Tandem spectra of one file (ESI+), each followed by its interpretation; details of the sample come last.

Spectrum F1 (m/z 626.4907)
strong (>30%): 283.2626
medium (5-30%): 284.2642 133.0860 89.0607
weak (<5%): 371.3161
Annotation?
[M+NH4]+ of C32H64O10; probably CCCCCCCCCCCCCCCC(=O)OCCOCCOCCOCCOCCOCCOCCOCCO or a near isomer. Class: Fatty Acyls. Retention time: 4.1 min.
Annotated peaks: m/z 133.0860 C6H13O3+ | m/z 283.2626 C18H35O2+
Ranked candidates for C32H64O10 [M+NH4]+: CCCCCCCCCCCCCCCC(=O)OCCOCCOCCOCCOCCOCCOCCOCCO 79% | something else 21%

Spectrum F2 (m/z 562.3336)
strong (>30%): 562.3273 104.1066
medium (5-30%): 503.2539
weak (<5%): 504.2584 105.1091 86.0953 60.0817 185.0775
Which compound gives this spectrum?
A weak lead: LPC 18:0, C26H54NO7P, [M+K]+. Retention time: 4.1 min.
Annotated peaks: m/z 104.1066 C5H14NO+ | m/z 503.2539 C23H45KO7P+ | m/z 562.3273 C26H54KNO7P+ precursor

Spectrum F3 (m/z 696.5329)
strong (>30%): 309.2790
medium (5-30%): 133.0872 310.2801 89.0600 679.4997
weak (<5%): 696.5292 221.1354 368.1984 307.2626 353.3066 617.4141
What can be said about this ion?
Tentatively CCCCCCCCC=CCCCCCCCC(=O)OCCOCCOCCOCCOCCOCCOCCOCCOCCO or a related isomer (C36H70O11, [M+NH4]+). Retention time: 4.2 min.
Annotated peaks: m/z 89.0600 C4H9O2+ | m/z 309.2790 C20H37O2+ | m/z 679.4997 C36H71O11+ | m/z 696.5292 C36H74NO11+ precursor
Ranked candidates for C36H70O11 [M+NH4]+: CCCCCCCCC=CCCCCCCCC(=O)OCCOCCOCCOCCOCCOCCOCCOCCOCCO 55% | something else 45%

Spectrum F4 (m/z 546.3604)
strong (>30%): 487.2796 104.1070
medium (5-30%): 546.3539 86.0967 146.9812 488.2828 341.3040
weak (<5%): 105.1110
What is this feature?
A weak lead: LPC 18:0, C26H54NO7P, [M+Na]+. Retention time: 4.2 min.
Annotated peaks: m/z 86.0967 C5H12N+ | m/z 104.1070 C5H14NO+ | m/z 146.9812 C2H5NaO4P+ | m/z 341.3040 C21H41O3+ | m/z 487.2796 C23H45NaO7P+ | m/z 546.3539 C26H54NNaO7P+ precursor

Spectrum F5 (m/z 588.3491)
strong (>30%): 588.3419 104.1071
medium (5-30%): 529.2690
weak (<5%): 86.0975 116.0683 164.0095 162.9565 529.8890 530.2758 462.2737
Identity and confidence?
A weak lead: LPC 20:1, C28H56NO7P, [M+K]+. Another ion of the same compound would help confirm this. Retention time: 4.2 min.
Annotated peaks: m/z 104.1071 C5H14NO+ | m/z 162.9565 C2H5KO4P+ | m/z 529.2690 C25H47KO7P+ | m/z 588.3419 C28H56KNO7P+ precursor

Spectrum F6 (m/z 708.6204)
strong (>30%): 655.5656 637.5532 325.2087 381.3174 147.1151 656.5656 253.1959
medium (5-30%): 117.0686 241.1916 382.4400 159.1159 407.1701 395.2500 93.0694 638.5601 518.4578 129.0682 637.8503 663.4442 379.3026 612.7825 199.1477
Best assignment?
Likely formula C43H78O6 ([M+NH4]+, ion C43H82NO6+). Class: Steroids and steroid derivatives. This scan alone may not settle the call. Retention time: 4.3 min.
Annotated peaks: m/z 93.0694 C7H9+ | m/z 159.1159 C12H15+ | m/z 199.1477 C15H19+ | m/z 253.1959 C19H25+ | m/z 379.3026 C20H43O6+ | m/z 382.4400 C26H56N+ | m/z 518.4578 C33H60NO3+ | m/z 637.5532 C43H73O3+ | m/z 638.5601 C43H74O3+• | m/z 655.5656 C43H75O4+

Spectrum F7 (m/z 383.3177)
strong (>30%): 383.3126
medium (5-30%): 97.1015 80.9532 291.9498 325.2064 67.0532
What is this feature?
Best ion formula, uncertain: C21H44NaO4+. Another ion of the same compound would help confirm this. Retention time: 4.4 min.

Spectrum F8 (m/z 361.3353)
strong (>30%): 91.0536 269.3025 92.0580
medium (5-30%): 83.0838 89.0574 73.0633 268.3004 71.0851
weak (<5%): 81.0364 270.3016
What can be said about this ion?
Best ion formula, uncertain: C21H45O4+. This scan alone may not settle the call. Retention time: 4.4 min.

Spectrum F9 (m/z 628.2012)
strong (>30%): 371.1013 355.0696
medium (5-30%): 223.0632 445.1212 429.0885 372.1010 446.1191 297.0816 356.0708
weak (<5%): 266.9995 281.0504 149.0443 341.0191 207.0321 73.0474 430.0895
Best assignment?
Likely siloxane background ion. Retention time: 4.5 min.

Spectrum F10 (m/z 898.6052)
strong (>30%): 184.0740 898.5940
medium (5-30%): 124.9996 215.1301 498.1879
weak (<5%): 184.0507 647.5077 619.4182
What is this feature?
Likely the lipid PC 44:10;O (C52H84NO9P, [M+H]+). Retention time: 4.6 min.
Annotated peaks: m/z 124.9996 C2H6O4P+ | m/z 184.0740 C5H15NO4P+ | m/z 498.1879 C23H33NO9P+ | m/z 898.5940 C52H85NO9P+ precursor

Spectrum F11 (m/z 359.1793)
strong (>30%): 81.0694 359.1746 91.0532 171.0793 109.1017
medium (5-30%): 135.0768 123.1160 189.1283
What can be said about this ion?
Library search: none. Candidate ion formulas, none certain: C20H24FN2O3+, score 0.44. Fragments with one fitting formula: 123.1160 C9H15+, 109.1017 C8H13+, 81.0694 C6H9+. Retention time: 4.8 min.

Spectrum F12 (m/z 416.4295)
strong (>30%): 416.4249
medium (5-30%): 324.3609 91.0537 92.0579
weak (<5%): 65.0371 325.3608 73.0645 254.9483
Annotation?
Composition C29H54N+; not identified further. This scan alone may not settle the call. Retention time: 4.8 min.
Annotated peaks: m/z 91.0537 C7H7+ | m/z 324.3609 C22H46N+ | m/z 416.4249 C29H54N+ precursor
Ranked candidates: N-benzyl-20-methylhenicosan-1-amine, CC(C)CCCCCCCCCCCCCCCCCCCNCc1ccccc1 as [M+H]+ 11% | N-benzyldocosan-1-amine, CCCCCCCCCCCCCCCCCCCCCCNCc1ccccc1 as [M+H]+ 8% | benzyl-icosyl-dimethylazanium, CCCCCCCCCCCCCCCCCCCC[N+](C)(C)Cc1ccccc1 as [M]+ 5% | something else 76%

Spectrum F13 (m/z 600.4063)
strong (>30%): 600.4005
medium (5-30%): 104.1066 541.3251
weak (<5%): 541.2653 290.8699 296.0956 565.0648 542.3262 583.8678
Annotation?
Likely formula C30H60NO7P ([M+Na]+, ion C30H60NNaO7P+). Class: Glycerophospholipids. Retention time: 4.8 min.
Annotated peaks: m/z 104.1066 C5H14NO+ | m/z 541.3251 C27H51NaO7P+ | m/z 600.4005 C30H60NNaO7P+ precursor

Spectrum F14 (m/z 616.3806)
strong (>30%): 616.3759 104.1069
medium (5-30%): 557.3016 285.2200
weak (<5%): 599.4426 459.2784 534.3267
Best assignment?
A weak lead: LPC 22:1, C30H60NO7P, [M+K]+. Another ion of the same compound would help confirm this. Retention time: 4.8 min.
Annotated peaks: m/z 104.1069 C5H14NO+ | m/z 285.2200 C20H29O+ | m/z 557.3016 C27H51KO7P+ | m/z 616.3759 C30H60KNO7P+ precursor

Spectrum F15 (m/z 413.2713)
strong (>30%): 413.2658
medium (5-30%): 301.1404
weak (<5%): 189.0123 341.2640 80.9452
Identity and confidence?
Best ion formula, uncertain: C24H38NaO4+. Retention time: 4.9 min.
Annotated peaks: m/z 301.1404 C16H22NaO4+ | m/z 413.2658 C24H38NaO4+ precursor
Ranked candidates for C24H38O4 [M+Na]+: Dioctyl Phthalate, CCCCCCCCOC(=O)c1ccccc1C(=O)OCCCCCCCC 30% | Diisooctyl phthalate, CC(C)CCCCCOC(=O)c1ccccc1C(=O)OCCCCCC(C)C 4% | something else 66%

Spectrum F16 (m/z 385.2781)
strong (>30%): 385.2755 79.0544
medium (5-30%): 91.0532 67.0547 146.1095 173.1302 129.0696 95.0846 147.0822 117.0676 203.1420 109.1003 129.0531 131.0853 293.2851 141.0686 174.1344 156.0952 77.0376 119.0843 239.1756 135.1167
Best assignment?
Composition C25H37O3+; not identified further. This scan alone may not settle the call. Retention time: 5.0 min.
Annotated peaks: m/z 67.0547 C5H7+ | m/z 77.0376 C6H5+ | m/z 79.0544 C6H7+ | m/z 91.0532 C7H7+ | m/z 95.0846 C7H11+ | m/z 109.1003 C8H13+ | m/z 119.0843 C9H11+ | m/z 129.0696 C10H9+ | m/z 131.0853 C10H11+ | m/z 135.1167 C10H15+ | m/z 146.1095 C11H14+• | m/z 203.1420 C14H19O+ | m/z 385.2755 C25H37O3+ precursor

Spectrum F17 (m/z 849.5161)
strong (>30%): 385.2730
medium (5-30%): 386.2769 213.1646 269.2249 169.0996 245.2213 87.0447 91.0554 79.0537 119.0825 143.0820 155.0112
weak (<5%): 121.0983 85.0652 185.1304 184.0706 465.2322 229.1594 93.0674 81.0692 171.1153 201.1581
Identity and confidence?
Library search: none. No formula scored well. Fragments with one fitting formula: 87.0447 C4H7O2+, 79.0537 C6H7+. Retention time: 5.0 min.

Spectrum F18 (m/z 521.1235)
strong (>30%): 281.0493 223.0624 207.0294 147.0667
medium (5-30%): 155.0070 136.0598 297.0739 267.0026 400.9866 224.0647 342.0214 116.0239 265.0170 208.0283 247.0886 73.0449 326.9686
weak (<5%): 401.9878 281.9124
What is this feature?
Likely siloxane background ion. Retention time: 5.1 min.

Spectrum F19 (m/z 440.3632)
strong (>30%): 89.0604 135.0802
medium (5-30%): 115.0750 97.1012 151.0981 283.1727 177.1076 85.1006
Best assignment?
Best ion formula, uncertain: C22H50NO7+. Retention time: 5.1 min.
Annotated peaks: m/z 85.1006 C6H13+ | m/z 89.0604 C4H9O2+ | m/z 97.1012 C7H13+ | m/z 115.0750 C6H11O2+ | m/z 135.0802 C9H11O+ | m/z 151.0981 C9H13NO+•
Ranked candidates for C22H46O7 [M+NH4]+: CCCCCCCCCCOCCOCCOCCOCCOCCOCCO 42% | something else 58%

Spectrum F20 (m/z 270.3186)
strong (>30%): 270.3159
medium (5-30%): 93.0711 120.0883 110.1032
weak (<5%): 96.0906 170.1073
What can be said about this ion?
Best ion formula, uncertain: C18H40N+. This scan alone may not settle the call. Retention time: 5.1 min.

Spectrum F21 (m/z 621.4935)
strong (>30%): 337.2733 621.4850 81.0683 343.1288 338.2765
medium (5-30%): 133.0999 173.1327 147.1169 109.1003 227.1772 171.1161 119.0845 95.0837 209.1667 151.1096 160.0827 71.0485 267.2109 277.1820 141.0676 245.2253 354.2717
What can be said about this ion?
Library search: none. No formula scored well. Fragments with one fitting formula: 173.1327 C13H17+, 171.1161 C13H15+, 147.1169 C11H15+, 109.1003 C8H13+. Retention time: 5.1 min.

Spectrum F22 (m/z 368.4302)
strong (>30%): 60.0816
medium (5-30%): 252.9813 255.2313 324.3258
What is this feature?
Best ion formula, uncertain: C25H54N+. This scan alone may not settle the call. Retention time: 5.2 min.
Annotated peaks: m/z 60.0816 C3H10N+
Ranked candidates for C25H54N [M]+: docosyl(trimethyl)azanium, CCCCCCCCCCCCCCCCCCCCCC[N+](C)(C)C 22% | docosan-9-yl(trimethyl)azanium, CCCCCCCCCCCCCC(CCCCCCCC)[N+](C)(C)C 6% | docosan-8-yl(trimethyl)azanium, CCCCCCCCCCCCCCC(CCCCCCC)[N+](C)(C)C 5% | docosan-10-yl(trimethyl)azanium, CCCCCCCCCCCCC(CCCCCCCCC)[N+](C)(C)C 5% | something else 62%

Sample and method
Instrument: 6560 Q-TOF LC/MS
Study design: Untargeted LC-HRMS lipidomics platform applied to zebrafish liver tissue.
Run type: pooled QC
Dataset: Lipidomics of zebrafish liver tissues
